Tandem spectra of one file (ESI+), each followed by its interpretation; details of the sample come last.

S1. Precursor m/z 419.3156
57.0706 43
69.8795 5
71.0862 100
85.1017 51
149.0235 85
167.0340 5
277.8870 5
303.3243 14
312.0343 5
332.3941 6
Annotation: Ranked ion formulas (unconfirmed): C26H43O4+ 0.84. If right, neutral C26H42O4, [M+H]+. Under C26H43O4+: fragment formulas: 167.0340 C8H7O4+, 149.0235 C8H5O3+, 85.1017 C6H13+, 71.0862 C5H11+, 57.0706 C4H9+. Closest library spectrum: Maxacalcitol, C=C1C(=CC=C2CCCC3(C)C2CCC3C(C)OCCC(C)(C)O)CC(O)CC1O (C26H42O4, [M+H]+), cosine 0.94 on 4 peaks; too weak to name it. tR 13.6 min.

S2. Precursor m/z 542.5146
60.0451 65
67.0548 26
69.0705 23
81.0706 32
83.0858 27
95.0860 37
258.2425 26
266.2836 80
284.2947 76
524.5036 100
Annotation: The ion is C33H68NO4+. tR 13.5 min.

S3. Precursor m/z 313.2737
57.0342 33 C3H5O+
57.0706 100 C4H9+
69.0705 19 C5H9+
71.0862 74 C5H11+
81.0705 28 C6H9+
83.0862 22 C6H11+
85.1017 46 C6H13+
95.0860 38 C7H11+
109.1015 19 C8H13+
313.2738 56 C19H37O3+ precursor
Annotation: Likely the lipid MG 16:0 (C19H38O4, [M+H-H2O]+). tR 13.1 min.

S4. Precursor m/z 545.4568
67.0549 67 C5H7+
69.0706 43 C5H9+
81.0705 99 C6H9+
83.0861 37 C6H11+
93.0704 30 C7H9+
95.0860 100 C7H11+
109.1015 56 C8H13+
121.1012 28 C9H13+
135.1170 28 C10H15+
545.4564 54 C35H61O4+ precursor
Annotation: Tentative composition C35H61O4+. tR 13.5 min.

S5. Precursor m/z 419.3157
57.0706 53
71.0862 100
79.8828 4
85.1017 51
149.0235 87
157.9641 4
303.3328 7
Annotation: Fragments with one fitting formula: 149.0235 C8H5O3+, 85.1017 C6H13+, 71.0862 C5H11+. Possible markers: 149.0235 (phthalate). tR 13.0 min.

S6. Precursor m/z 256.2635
57.0706 9 C4H9+
69.0706 2 C5H9+
71.0861 5 C5H11+
74.0606 3 C3H8NO+
83.0858 2 C6H11+
85.1017 3 C6H13+
88.0762 17 C4H10NO+
102.0916 10 C5H12NO+
116.1067 2 C6H14NO+
256.2635 100 C16H34NO+ precursor
Annotation: [M+H]+ of C16H33NO; probably Palmitamide, CCCCCCCCCCCCCCCC(N)=O or a near isomer. Class: Fatty Acyls. tR 13.5 min.
Chance of each structure for C16H33NO [M+H]+: Palmitamide, CCCCCCCCCCCCCCCC(N)=O: 0.87; not listed: 0.13

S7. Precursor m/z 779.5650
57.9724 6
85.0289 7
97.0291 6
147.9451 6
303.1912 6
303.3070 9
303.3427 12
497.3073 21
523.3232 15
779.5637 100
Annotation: Fragments with one fitting formula: 97.0291 C5H5O2+, 85.0289 C4H5O2+. tR 13.0 min.

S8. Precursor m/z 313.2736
57.0342 37 C3H5O+
57.0706 100 C4H9+
69.0705 18 C5H9+
71.0861 77 C5H11+
81.0705 25 C6H9+
83.0861 24 C6H11+
85.1017 46 C6H13+
95.0860 40 C7H11+
109.1015 18 C8H13+
313.2735 66 C19H37O3+ precursor
Annotation: Likely the lipid MG 16:0 (C19H38O4, [M+H-H2O]+). tR 13.6 min.

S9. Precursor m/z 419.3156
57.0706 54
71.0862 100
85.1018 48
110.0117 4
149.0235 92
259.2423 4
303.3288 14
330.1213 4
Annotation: Ranked ion formulas (unconfirmed): C26H43O4+ 0.85. If right, neutral C26H42O4, [M+H]+. Under C26H43O4+: main product ions: 259.2423 C19H31+, 149.0235 C8H5O3+, 85.1018 C6H13+, 71.0862 C5H11+, 57.0706 C4H9+. tR 12.9 min.

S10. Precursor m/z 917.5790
465.2289 27
479.2443 17 C29H35O6+
503.2433 52
521.2512 15
551.2651 100 C30H37N3O7+•
552.2721 43 C30H38N3O7+
565.2438 44
579.2607 53 C34H35N4O5+
607.2540 19
639.2804 42
Annotation: Tentative composition C56H77N4O7+. tR 12.9 min.
Chance of each structure for C56H76N4O7 [M+H]+: C=Cc1c(C)c2cc3nc(c4c5nc(cc6[nH]c(cc1[nH]2)c(C)c6CC)C(C)=C5C(=O)OC4(OC)C(=O)OC)C(CCC(=O)OCC=C(C)CCCC(C)CCCC(C)CCCC(C)C)C3C: 0.27; C=Cc1c2[nH]c(c1C)C=C1N=C(C(=C(O)C(=O)OC)C3=NC(=CC4=NC(=C2)C(C)=C4CC)C(C)=C3C(=O)OC)C(CCC(=O)OCC=C(C)CCCC(C)CCCC(C)CCCC(C)C)C1C: 0.04; not listed: 0.69

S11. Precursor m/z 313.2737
57.0342 35 C3H5O+
57.0706 100 C4H9+
69.0705 18 C5H9+
71.0862 75 C5H11+
81.0704 24 C6H9+
83.0861 21 C6H11+
85.1017 49 C6H13+
95.0860 37 C7H11+
109.1016 18 C8H13+
313.2736 60 C19H37O3+ precursor
Annotation: Likely the lipid MG 16:0 (C19H38O4, [M+H-H2O]+). tR 13.4 min.

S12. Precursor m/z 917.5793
465.2274 19
479.2462 18 C30H31N4O2+
503.2438 55 C31H35O6+
521.2539 14
551.2659 100 C33H35N4O4+
552.2729 37 C30H38N3O7+
565.2451 38 C33H33N4O5+
579.2605 43 C34H35N4O5+
607.2531 17
639.2795 39
Annotation: Tentative composition C56H77N4O7+. tR 13.8 min.
Chance of each structure for C56H76N4O7 [M+H]+: C=Cc1c(C)c2cc3nc(c4c5nc(cc6[nH]c(cc1[nH]2)c(C)c6CC)C(C)=C5C(=O)OC4(OC)C(=O)OC)C(CCC(=O)OCC=C(C)CCCC(C)CCCC(C)CCCC(C)C)C3C: 0.27; C=Cc1c2[nH]c(c1C)C=C1N=C(C(=C(O)C(=O)OC)C3=NC(=CC4=NC(=C2)C(C)=C4CC)C(C)=C3C(=O)OC)C(CCC(=O)OCC=C(C)CCCC(C)CCCC(C)CCCC(C)C)C1C: 0.04; not listed: 0.69

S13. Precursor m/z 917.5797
465.2307 18 C29H29N4O2+
479.2462 18 C30H31N4O2+
503.2442 52 C31H35O6+
521.2574 17 C32H33N4O3+
551.2653 100 C30H37N3O7+•
552.2733 43 C30H38N3O7+
565.2452 42 C33H33N4O5+
579.2610 47 C34H35N4O5+
607.2551 24
639.2804 44
Annotation: Tentative composition C56H77N4O7+. tR 13.4 min.
Chance of each structure for C56H76N4O7 [M+H]+: C=Cc1c(C)c2cc3nc(c4c5nc(cc6[nH]c(cc1[nH]2)c(C)c6CC)C(C)=C5C(=O)OC4(OC)C(=O)OC)C(CCC(=O)OCC=C(C)CCCC(C)CCCC(C)CCCC(C)C)C3C: 0.27; C=Cc1c2[nH]c(c1C)C=C1N=C(C(=C(O)C(=O)OC)C3=NC(=CC4=NC(=C2)C(C)=C4CC)C(C)=C3C(=O)OC)C(CCC(=O)OCC=C(C)CCCC(C)CCCC(C)CCCC(C)C)C1C: 0.04; not listed: 0.69

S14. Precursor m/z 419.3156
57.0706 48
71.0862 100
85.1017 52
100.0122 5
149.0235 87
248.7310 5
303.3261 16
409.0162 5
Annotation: Ranked ion formulas (unconfirmed): C26H43O4+ 0.82. If right, neutral C26H42O4, [M+H]+. Under C26H43O4+: peaks explained: 149.0235 C8H5O3+, 85.1017 C6H13+, 71.0862 C5H11+, 57.0706 C4H9+. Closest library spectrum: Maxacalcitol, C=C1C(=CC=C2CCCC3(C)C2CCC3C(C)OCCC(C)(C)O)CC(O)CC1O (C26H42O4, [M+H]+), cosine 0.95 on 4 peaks; too weak to name it. tR 13.1 min.

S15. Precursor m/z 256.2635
57.0706 12 C4H9+
69.0704 2 C5H9+
71.0860 4 C5H11+
74.0603 4 C3H8NO+
83.0862 3 C6H11+
88.0762 15 C4H10NO+
102.0920 9 C5H12NO+
116.1072 3 C6H14NO+
217.0504 10
256.2634 100 C16H34NO+ precursor
Annotation: [M+H]+ of C16H33NO; probably Palmitamide, CCCCCCCCCCCCCCCC(N)=O or a near isomer. Class: Fatty Acyls. tR 13.7 min.
Chance of each structure for C16H33NO [M+H]+: Palmitamide, CCCCCCCCCCCCCCCC(N)=O: 0.84; not listed: 0.16

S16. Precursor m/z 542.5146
60.0451 60 C2H6NO+
69.0705 28 C5H9+
70.0657 21 C4H8N+
81.0704 27 C6H9+
83.0860 24 C6H11+
95.0860 34 C7H11+
258.2428 23 C15H32NO2+
266.2840 88
284.2948 89 C18H38NO+
524.5034 100
Annotation: The ion is C33H68NO4+. Class: Sphingolipids. tR 13.5 min.

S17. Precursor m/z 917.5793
465.2296 26
479.2476 16 C32H33NO3+•
503.2435 55
547.2318 15 C30H33N3O7+•
551.2653 100 C30H37N3O7+•
552.2723 37 C30H38N3O7+
565.2453 36 C33H33N4O5+
579.2604 45
607.2595 19 C37H37NO7+•
639.2793 39
Annotation: Tentative composition C56H77N4O7+. tR 13.3 min.
Chance of each structure for C56H76N4O7 [M+H]+: C=Cc1c(C)c2cc3nc(c4c5nc(cc6[nH]c(cc1[nH]2)c(C)c6CC)C(C)=C5C(=O)OC4(OC)C(=O)OC)C(CCC(=O)OCC=C(C)CCCC(C)CCCC(C)CCCC(C)C)C3C: 0.27; C=Cc1c2[nH]c(c1C)C=C1N=C(C(=C(O)C(=O)OC)C3=NC(=CC4=NC(=C2)C(C)=C4CC)C(C)=C3C(=O)OC)C(CCC(=O)OCC=C(C)CCCC(C)CCCC(C)CCCC(C)C)C1C: 0.04; not listed: 0.69

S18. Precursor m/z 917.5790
217.1002 26
465.2282 21 C28H33O6+
479.2468 20 C30H31N4O2+
503.2457 41
521.2570 20 C32H33N4O3+
551.2657 100 C33H35N4O4+
552.2717 29
565.2451 41 C33H33N4O5+
579.2592 41
639.2799 42
Annotation: Tentative composition C56H77N4O7+. tR 13.5 min.
Chance of each structure for C56H76N4O7 [M+H]+: C=Cc1c(C)c2cc3nc(c4c5nc(cc6[nH]c(cc1[nH]2)c(C)c6CC)C(C)=C5C(=O)OC4(OC)C(=O)OC)C(CCC(=O)OCC=C(C)CCCC(C)CCCC(C)CCCC(C)C)C3C: 0.27; C=Cc1c2[nH]c(c1C)C=C1N=C(C(=C(O)C(=O)OC)C3=NC(=CC4=NC(=C2)C(C)=C4CC)C(C)=C3C(=O)OC)C(CCC(=O)OCC=C(C)CCCC(C)CCCC(C)CCCC(C)C)C1C: 0.04; not listed: 0.69

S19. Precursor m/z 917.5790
220.1141 15
465.2286 24 C28H33O6+
503.2429 63 C29H33N3O5+•
521.2567 23
551.2654 100 C30H37N3O7+•
552.2732 40 C30H38N3O7+
565.2458 46 C33H33N4O5+
579.2604 45
607.2526 23
639.2831 52 C36H39N4O7+
Annotation: Tentative composition C56H77N4O7+. tR 13.2 min.
Chance of each structure for C56H76N4O7 [M+H]+: C=Cc1c(C)c2cc3nc(c4c5nc(cc6[nH]c(cc1[nH]2)c(C)c6CC)C(C)=C5C(=O)OC4(OC)C(=O)OC)C(CCC(=O)OCC=C(C)CCCC(C)CCCC(C)CCCC(C)C)C3C: 0.27; C=Cc1c2[nH]c(c1C)C=C1N=C(C(=C(O)C(=O)OC)C3=NC(=CC4=NC(=C2)C(C)=C4CC)C(C)=C3C(=O)OC)C(CCC(=O)OCC=C(C)CCCC(C)CCCC(C)CCCC(C)C)C1C: 0.04; not listed: 0.69

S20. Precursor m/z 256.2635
57.0707 10 C4H9+
71.0861 4 C5H11+
74.0606 5 C3H8NO+
88.0762 17 C4H10NO+
93.0705 2 C7H9+
102.0918 10 C5H12NO+
116.1079 2 C6H14NO+
216.9970 12
256.2634 100 C16H34NO+ precursor
Annotation: [M+H]+ of C16H33NO; probably Palmitamide, CCCCCCCCCCCCCCCC(N)=O or a near isomer. Class: Fatty Acyls. tR 13.8 min.
Chance of each structure for C16H33NO [M+H]+: Palmitamide, CCCCCCCCCCCCCCCC(N)=O: 0.83; not listed: 0.17

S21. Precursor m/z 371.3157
57.0706 28 C4H9+ from *CCCC
71.0862 38 C5H11+
73.0475 20
91.0579 40
101.0601 83 C5H9O2+
111.0443 66 C6H7O2+
129.0548 100 C6H9O3+
147.0652 55 C6H11O4+
216.9261 17
285.0105 28
Annotation: Likely Di(2-ethylhexyl) adipate, CCCCC(CC)COC(=O)CCCCC(=O)OCC(CC)CCCC (C22H42O4, [M+H]+). Class: Fatty Acyls. tR 13.8 min.
Chance of each structure for C22H42O4 [M+H]+: Di(2-ethylhexyl) adipate, CCCCC(CC)COC(=O)CCCCC(=O)OCC(CC)CCCC: 0.86; not listed: 0.14

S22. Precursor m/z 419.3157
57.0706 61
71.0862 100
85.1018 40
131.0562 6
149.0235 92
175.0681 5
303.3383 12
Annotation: Fragments with one fitting formula: 149.0235 C8H5O3+, 85.1018 C6H13+, 71.0862 C5H11+. Possible markers: 149.0235 (phthalate). tR 13.8 min.

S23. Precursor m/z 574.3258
57.0705 47 C4H9+
71.0862 51 C5H11+
81.0703 18 C6H9+
83.0858 13 C6H11+
85.1017 33 C6H13+
95.0861 37 C7H11+
97.1014 19 C7H13+
109.1012 23 C8H13+
239.2368 51 C16H31O+
313.2737 100
Annotation: The ion is C25H52NO11S+. Class: Glycerolipids. tR 13.7 min.

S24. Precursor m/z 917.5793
465.2287 20 C28H33O6+
503.2461 51
521.2519 15
537.2490 13 C29H35N3O7+•
551.2652 100 C30H37N3O7+•
552.2729 39 C30H38N3O7+
565.2443 38
579.2610 43 C34H35N4O5+
607.2563 24 C35H35N4O6+
639.2831 49 C36H39N4O7+
Annotation: Tentative composition C56H77N4O7+. tR 13.6 min.
Chance of each structure for C56H76N4O7 [M+H]+: C=Cc1c(C)c2cc3nc(c4c5nc(cc6[nH]c(cc1[nH]2)c(C)c6CC)C(C)=C5C(=O)OC4(OC)C(=O)OC)C(CCC(=O)OCC=C(C)CCCC(C)CCCC(C)CCCC(C)C)C3C: 0.27; C=Cc1c2[nH]c(c1C)C=C1N=C(C(=C(O)C(=O)OC)C3=NC(=CC4=NC(=C2)C(C)=C4CC)C(C)=C3C(=O)OC)C(CCC(=O)OCC=C(C)CCCC(C)CCCC(C)CCCC(C)C)C1C: 0.04; not listed: 0.69

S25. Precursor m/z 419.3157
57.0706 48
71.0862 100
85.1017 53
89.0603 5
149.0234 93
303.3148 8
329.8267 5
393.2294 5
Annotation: Ranked ion formulas (unconfirmed): C26H43O4+ 0.68. If right, neutral C26H42O4, [M+H]+. Under C26H43O4+: main product ions: 149.0234 C8H5O3+, 85.1017 C6H13+, 71.0862 C5H11+, 57.0706 C4H9+. tR 13.5 min.

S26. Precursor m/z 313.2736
57.0342 32 C3H5O+
57.0706 100 C4H9+
69.0705 20 C5H9+
71.0862 79 C5H11+
81.0705 24 C6H9+
83.0860 21 C6H11+
85.1017 43 C6H13+
95.0860 36 C7H11+
109.1015 17 C8H13+
313.2737 56 C19H37O3+ precursor
Annotation: Likely the lipid MG 16:0 (C19H38O4, [M+H-H2O]+). tR 13.3 min.

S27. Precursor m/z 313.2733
57.0342 35 C3H5O+
57.0706 100 C4H9+
69.0705 23 C5H9+
71.0862 75 C5H11+
81.0705 26 C6H9+
83.0861 24 C6H11+
85.1017 49 C6H13+
95.0861 34 C7H11+
109.1015 19 C8H13+
313.2743 50 C19H37O3+ precursor
Annotation: Tentatively the lipid MG 16:0 (C19H38O4, [M+H-H2O]+). tR 13.1 min.

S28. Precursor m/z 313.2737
57.0342 35 C3H5O+
57.0706 100 C4H9+
69.0705 17 C5H9+
71.0862 74 C5H11+
81.0705 23 C6H9+
83.0861 20 C6H11+
85.1017 42 C6H13+
95.0860 34 C7H11+
109.1016 19 C8H13+
313.2735 53 C19H37O3+ precursor
Annotation: Likely the lipid MG 16:0 (C19H38O4, [M+H-H2O]+). tR 13.0 min.

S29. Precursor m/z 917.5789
217.1056 23
465.2278 22 C28H33O6+
503.2430 45 C29H33N3O5+•
521.2567 19
551.2654 100 C30H37N3O7+•
552.2719 33 C30H38N3O7+
565.2441 33
579.2604 48
607.2518 21
639.2812 48
Annotation: Tentative composition C56H77N4O7+. tR 13.7 min.
Chance of each structure for C56H76N4O7 [M+H]+: C=Cc1c(C)c2cc3nc(c4c5nc(cc6[nH]c(cc1[nH]2)c(C)c6CC)C(C)=C5C(=O)OC4(OC)C(=O)OC)C(CCC(=O)OCC=C(C)CCCC(C)CCCC(C)CCCC(C)C)C3C: 0.27; C=Cc1c2[nH]c(c1C)C=C1N=C(C(=C(O)C(=O)OC)C3=NC(=CC4=NC(=C2)C(C)=C4CC)C(C)=C3C(=O)OC)C(CCC(=O)OCC=C(C)CCCC(C)CCCC(C)CCCC(C)C)C1C: 0.04; not listed: 0.69

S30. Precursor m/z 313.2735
57.0342 31 C3H5O+
57.0706 100 C4H9+
69.0705 20 C5H9+
71.0862 69 C5H11+
81.0705 23 C6H9+
83.0862 24 C6H11+
85.1018 43 C6H13+
95.0861 33 C7H11+
109.1016 20 C8H13+
313.2740 56 C19H37O3+ precursor
Annotation: Likely the lipid MG 16:0 (C19H38O4, [M+H-H2O]+). tR 13.2 min.

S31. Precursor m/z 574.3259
57.0706 59 C4H9+
71.0862 40 C5H11+
81.0704 26 C6H9+
83.0859 28 C6H11+
85.1017 23 C6H13+
95.0860 43 C7H11+
109.1014 18 C8H13+
239.2368 38 C16H31O+
257.2486 14 C16H33O2+
313.2730 100
Annotation: The ion is C25H52NO11S+. Class: Glycerolipids. tR 13.5 min.

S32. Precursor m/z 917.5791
465.2261 20 C26H31N3O5+•
479.2409 15
503.2447 50
521.2603 20
551.2652 100 C30H37N3O7+•
552.2720 32 C30H38N3O7+
565.2460 39 C33H33N4O5+
579.2595 41
607.2495 17
639.2827 44 C36H39N4O7+
Annotation: Tentative composition C56H77N4O7+. tR 13.0 min.
Chance of each structure for C56H76N4O7 [M+H]+: C=Cc1c(C)c2cc3nc(c4c5nc(cc6[nH]c(cc1[nH]2)c(C)c6CC)C(C)=C5C(=O)OC4(OC)C(=O)OC)C(CCC(=O)OCC=C(C)CCCC(C)CCCC(C)CCCC(C)C)C3C: 0.27; C=Cc1c2[nH]c(c1C)C=C1N=C(C(=C(O)C(=O)OC)C3=NC(=CC4=NC(=C2)C(C)=C4CC)C(C)=C3C(=O)OC)C(CCC(=O)OCC=C(C)CCCC(C)CCCC(C)CCCC(C)C)C1C: 0.04; not listed: 0.69

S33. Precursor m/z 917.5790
216.9819 29
465.2292 18
503.2425 56 C29H33N3O5+•
521.2534 16 C29H35N3O6+•
551.2658 100 C33H35N4O4+
552.2712 31
565.2438 37
579.2611 55 C34H35N4O5+
607.2536 17
639.2814 46
Annotation: Tentative composition C56H77N4O7+. tR 13.1 min.
Chance of each structure for C56H76N4O7 [M+H]+: C=Cc1c(C)c2cc3nc(c4c5nc(cc6[nH]c(cc1[nH]2)c(C)c6CC)C(C)=C5C(=O)OC4(OC)C(=O)OC)C(CCC(=O)OCC=C(C)CCCC(C)CCCC(C)CCCC(C)C)C3C: 0.27; C=Cc1c2[nH]c(c1C)C=C1N=C(C(=C(O)C(=O)OC)C3=NC(=CC4=NC(=C2)C(C)=C4CC)C(C)=C3C(=O)OC)C(CCC(=O)OCC=C(C)CCCC(C)CCCC(C)CCCC(C)C)C1C: 0.04; not listed: 0.69

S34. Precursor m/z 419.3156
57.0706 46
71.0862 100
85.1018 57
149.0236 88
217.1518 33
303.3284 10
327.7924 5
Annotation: Ranked ion formulas (unconfirmed): C26H43O4+ 0.77. If right, neutral C26H42O4, [M+H]+. Under C26H43O4+: assigned ions: 149.0236 C8H5O3+, 85.1018 C6H13+, 71.0862 C5H11+, 57.0706 C4H9+. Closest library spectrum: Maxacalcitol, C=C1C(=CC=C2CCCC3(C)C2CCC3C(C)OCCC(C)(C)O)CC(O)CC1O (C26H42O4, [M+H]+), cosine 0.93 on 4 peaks; too weak to name it. tR 13.2 min.

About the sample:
Source: Pleurocapsa sp. PCC 7327
Acquired on: Q Exactive HF
Extract: methanol-water (4:1)
Material: cell pellet
Method: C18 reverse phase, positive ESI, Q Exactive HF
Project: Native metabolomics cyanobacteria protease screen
